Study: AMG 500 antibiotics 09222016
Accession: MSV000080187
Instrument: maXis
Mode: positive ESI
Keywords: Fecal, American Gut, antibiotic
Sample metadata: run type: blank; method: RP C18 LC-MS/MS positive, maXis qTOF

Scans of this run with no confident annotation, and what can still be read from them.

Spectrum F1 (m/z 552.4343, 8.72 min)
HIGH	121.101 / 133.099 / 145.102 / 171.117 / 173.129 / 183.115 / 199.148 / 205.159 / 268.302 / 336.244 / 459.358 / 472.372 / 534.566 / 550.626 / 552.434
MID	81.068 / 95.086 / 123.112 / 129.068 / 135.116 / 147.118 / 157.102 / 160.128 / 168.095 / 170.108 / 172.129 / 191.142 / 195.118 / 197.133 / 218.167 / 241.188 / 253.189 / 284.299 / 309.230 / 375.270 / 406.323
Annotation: Unknown.

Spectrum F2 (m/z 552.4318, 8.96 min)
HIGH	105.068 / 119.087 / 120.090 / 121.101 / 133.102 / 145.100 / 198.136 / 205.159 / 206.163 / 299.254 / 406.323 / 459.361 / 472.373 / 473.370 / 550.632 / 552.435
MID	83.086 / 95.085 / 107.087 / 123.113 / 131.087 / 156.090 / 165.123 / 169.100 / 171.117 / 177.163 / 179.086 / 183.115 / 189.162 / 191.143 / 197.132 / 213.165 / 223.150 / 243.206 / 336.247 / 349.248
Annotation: Unknown.

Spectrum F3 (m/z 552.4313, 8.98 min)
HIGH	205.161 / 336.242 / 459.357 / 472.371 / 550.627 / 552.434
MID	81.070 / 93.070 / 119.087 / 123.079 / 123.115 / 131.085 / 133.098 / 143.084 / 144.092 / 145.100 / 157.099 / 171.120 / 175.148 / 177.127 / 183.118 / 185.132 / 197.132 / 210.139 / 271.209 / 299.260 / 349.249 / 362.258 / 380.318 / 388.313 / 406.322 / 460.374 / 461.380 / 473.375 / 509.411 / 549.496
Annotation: Unassigned.

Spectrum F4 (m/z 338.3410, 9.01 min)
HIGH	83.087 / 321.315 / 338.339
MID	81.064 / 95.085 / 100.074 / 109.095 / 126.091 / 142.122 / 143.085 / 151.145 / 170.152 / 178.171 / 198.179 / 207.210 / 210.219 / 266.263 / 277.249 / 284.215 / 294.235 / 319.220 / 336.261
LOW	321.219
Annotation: C22H44NO+; most likely C22H43NO as [M+H]+. No structure assigned.

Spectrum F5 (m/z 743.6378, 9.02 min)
HIGH	283.263 [C18H35O2+] / 311.294 [C20H39O2+]
MID	117.092 [C6H13O2+] / 284.269 / 312.296
LOW	87.043 / 115.074 / 175.134
Annotation: Best ion formula, uncertain: C44H87O8+.
Structure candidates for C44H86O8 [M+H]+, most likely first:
  0.45 CCCCCCCCCCCCCCCCCC(=O)OCCOCCOCCOCCOCCOC(=O)CCCCCCCCCCCCCCC
  0.55 something else

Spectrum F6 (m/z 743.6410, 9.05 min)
HIGH	283.263 [C18H35O2+] / 311.295 [C20H39O2+]
MID	284.265 / 312.298
LOW	117.091
Annotation: Best ion formula, uncertain: C44H87O8+.
Structure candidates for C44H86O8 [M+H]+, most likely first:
  0.45 CCCCCCCCCCCCCCCCCC(=O)OCCOCCOCCOCCOCCOC(=O)CCCCCCCCCCCCCCC
  0.55 something else

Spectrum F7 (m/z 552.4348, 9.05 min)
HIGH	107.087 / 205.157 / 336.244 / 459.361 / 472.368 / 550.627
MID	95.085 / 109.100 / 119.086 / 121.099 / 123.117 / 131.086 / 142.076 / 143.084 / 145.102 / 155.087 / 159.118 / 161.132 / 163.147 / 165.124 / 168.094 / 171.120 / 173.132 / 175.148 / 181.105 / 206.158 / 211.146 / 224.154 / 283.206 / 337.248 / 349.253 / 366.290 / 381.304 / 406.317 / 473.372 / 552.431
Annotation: Unknown.

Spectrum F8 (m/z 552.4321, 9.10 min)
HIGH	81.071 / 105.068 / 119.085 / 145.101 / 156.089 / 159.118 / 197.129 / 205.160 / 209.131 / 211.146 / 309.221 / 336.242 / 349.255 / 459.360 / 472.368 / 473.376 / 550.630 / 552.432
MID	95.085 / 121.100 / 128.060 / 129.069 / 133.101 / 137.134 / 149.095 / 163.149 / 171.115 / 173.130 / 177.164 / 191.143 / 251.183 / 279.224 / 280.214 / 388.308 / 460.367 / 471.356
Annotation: No confident match or formula.

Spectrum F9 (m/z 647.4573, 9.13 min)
HIGH	347.175 [C20H28O3P+] / 647.457 [precursor]
MID	98.983 / 147.117 [C11H15+] / 148.123 / 161.133 [C12H17+] / 189.163 [C14H21+] / 235.053 / 291.116 / 311.294 / 371.377 / 441.287
LOW	87.046 / 93.069 [C7H9+] / 95.083 / 103.073 / 114.092 / 117.068 / 121.062 / 141.013 / 163.127 / 177.163 [C13H21+] / 206.123 / 281.239 / 284.269 / 299.266 / 308.305 / 309.280 / 312.293 / 348.180 / 398.308 / 403.240 [C24H36O3P+] / 461.369 / 603.562 / 604.576 / 627.474
Annotation: C42H64O3P+; most likely C42H63O3P as [M+H]+. No structure assigned. Likely class: Benzene and substituted derivatives.
Structure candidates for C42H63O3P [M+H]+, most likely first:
  0.43 Irgafos 168, CC(C)(C)c1ccc(OP(Oc2ccc(C(C)(C)C)cc2C(C)(C)C)Oc2ccc(C(C)(C)C)cc2C(C)(C)C)c(C(C)(C)C)c1
  0.57 something else

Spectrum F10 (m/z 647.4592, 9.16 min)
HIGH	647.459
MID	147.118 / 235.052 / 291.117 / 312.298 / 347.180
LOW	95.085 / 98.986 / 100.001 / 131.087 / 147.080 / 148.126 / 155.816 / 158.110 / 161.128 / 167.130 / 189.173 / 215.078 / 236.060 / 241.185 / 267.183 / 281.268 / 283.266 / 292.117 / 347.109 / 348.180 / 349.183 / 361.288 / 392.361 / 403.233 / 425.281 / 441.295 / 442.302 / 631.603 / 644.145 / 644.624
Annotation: Best ion formula, uncertain: C42H64O3P+. This scan alone may not settle the call.

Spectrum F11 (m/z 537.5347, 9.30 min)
HIGH	282.280 [C18H36NO+]
MID	281.296 [C18H37N2+] / 283.281 / 299.305 [C18H39N2O+] / 537.534 [precursor]
LOW	101.904 / 121.104 / 123.115 / 141.130 / 185.131 / 284.292 / 286.258 / 300.312 / 519.526
Annotation: [M+H]+ of C34H68N2O2; a weak lead is N-[2-(hexadecanoylamino)ethyl]hexadecanamide, CCCCCCCCCCCCCCCC(=O)NCCNC(=O)CCCCCCCCCCCCCCC or something close to it. Likely class: Fatty Acyls.
Structure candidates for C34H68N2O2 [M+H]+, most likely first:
  0.65 N-[2-(hexadecanoylamino)ethyl]hexadecanamide, CCCCCCCCCCCCCCCC(=O)NCCNC(=O)CCCCCCCCCCCCCCC
  0.35 something else

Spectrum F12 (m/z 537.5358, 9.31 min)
HIGH	282.280 [C18H36NO+] / 299.306 [C18H39N2O+] / 537.537 [precursor]
MID	281.295 [C18H37N2+] / 283.282 / 300.311
LOW	87.043 / 109.102 / 205.114
Annotation: [M+H]+ of C34H68N2O2; a weak lead is N-[2-(hexadecanoylamino)ethyl]hexadecanamide, CCCCCCCCCCCCCCCC(=O)NCCNC(=O)CCCCCCCCCCCCCCC or something close to it. Likely class: Fatty Acyls.
Structure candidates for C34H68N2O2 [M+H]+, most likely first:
  0.67 N-[2-(hexadecanoylamino)ethyl]hexadecanamide, CCCCCCCCCCCCCCCC(=O)NCCNC(=O)CCCCCCCCCCCCCCC
  0.33 something else

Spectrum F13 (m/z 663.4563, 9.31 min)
HIGH	309.280 / 310.279 / 327.076 [C18H16O4P+] / 383.141 [C22H24O4P+] / 439.204 [C26H32O4P+] / 440.204 / 495.266 [C30H40O4P+] / 551.334 / 607.393 [C38H56O4P+ (C4H8 lost)] / 608.395 [C38H57O4P+•] / 663.458 [precursor]
MID	95.088 / 112.071 / 152.058 / 251.048 / 262.223 / 262.255 / 279.211 [C21H27+] / 307.084 / 307.267 / 311.292 / 362.242 / 369.350 [C27H45+] / 380.318 / 381.340 / 382.337 / 383.225 / 384.144 / 495.219 / 496.261 / 552.344 / 588.492 / 609.404 [C38H58O4P+ (C4H6 lost)] / 660.653 / 660.692 / 661.438
Annotation: C42H64O4P+; most likely C42H63O4P as [M+H]+. No structure assigned. This scan alone may not settle the call.
Structure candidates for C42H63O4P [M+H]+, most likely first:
  0.35 Tris(2,4-di-tert-butylphenyl)phosphate, CC(C)(C)c1ccc(OP(=O)(Oc2ccc(C(C)(C)C)cc2C(C)(C)C)Oc2ccc(C(C)(C)C)cc2C(C)(C)C)c(C(C)(C)C)c1
  0.03 tris(2,5-ditert-butylphenyl) phosphate, CC(C)(C)c1ccc(C(C)(C)C)c(OP(=O)(Oc2cc(C(C)(C)C)ccc2C(C)(C)C)Oc2cc(C(C)(C)C)ccc2C(C)(C)C)c1
  0.03 tris(2,6-ditert-butylphenyl) phosphate, CC(C)(C)c1cccc(C(C)(C)C)c1OP(=O)(Oc1c(C(C)(C)C)cccc1C(C)(C)C)Oc1c(C(C)(C)C)cccc1C(C)(C)C
  0.59 something else

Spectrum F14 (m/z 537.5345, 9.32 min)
HIGH	282.279 [C18H36NO+] / 299.305 [C18H39N2O+] / 537.534 [precursor]
MID	281.293 [C18H37N2+] / 283.283 / 300.307
LOW	254.246 / 284.282 / 327.338 / 519.516
Annotation: [M+H]+ of C34H68N2O2; a weak lead is N-[2-(hexadecanoylamino)ethyl]hexadecanamide, CCCCCCCCCCCCCCCC(=O)NCCNC(=O)CCCCCCCCCCCCCCC or something close to it. Likely class: Fatty Acyls.
Structure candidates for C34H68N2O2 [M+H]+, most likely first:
  0.67 N-[2-(hexadecanoylamino)ethyl]hexadecanamide, CCCCCCCCCCCCCCCC(=O)NCCNC(=O)CCCCCCCCCCCCCCC
  0.33 something else

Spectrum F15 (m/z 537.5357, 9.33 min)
HIGH	281.295 [C18H37N2+] / 282.280 [C18H36NO+] / 299.305 [C18H39N2O+] / 537.537 [precursor]
MID	283.281 / 300.309
LOW	254.247 / 311.325
Annotation: [M+H]+ of C34H68N2O2; a weak lead is N-[2-(hexadecanoylamino)ethyl]hexadecanamide, CCCCCCCCCCCCCCCC(=O)NCCNC(=O)CCCCCCCCCCCCCCC or something close to it. Likely class: Fatty Acyls.
Structure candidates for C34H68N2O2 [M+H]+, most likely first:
  0.68 N-[2-(hexadecanoylamino)ethyl]hexadecanamide, CCCCCCCCCCCCCCCC(=O)NCCNC(=O)CCCCCCCCCCCCCCC
  0.32 something else

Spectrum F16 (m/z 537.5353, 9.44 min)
HIGH	282.279 [C18H36NO+] / 299.305 [C18H39N2O+] / 537.535 [precursor]
MID	281.295 [C18H37N2+] / 283.283 / 300.308
Annotation: [M+H]+ of C34H68N2O2; a weak lead is N-[2-(hexadecanoylamino)ethyl]hexadecanamide, CCCCCCCCCCCCCCCC(=O)NCCNC(=O)CCCCCCCCCCCCCCC or something close to it. Likely class: Fatty Acyls.
Structure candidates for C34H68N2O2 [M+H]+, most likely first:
  0.68 N-[2-(hexadecanoylamino)ethyl]hexadecanamide, CCCCCCCCCCCCCCCC(=O)NCCNC(=O)CCCCCCCCCCCCCCC
  0.32 something else
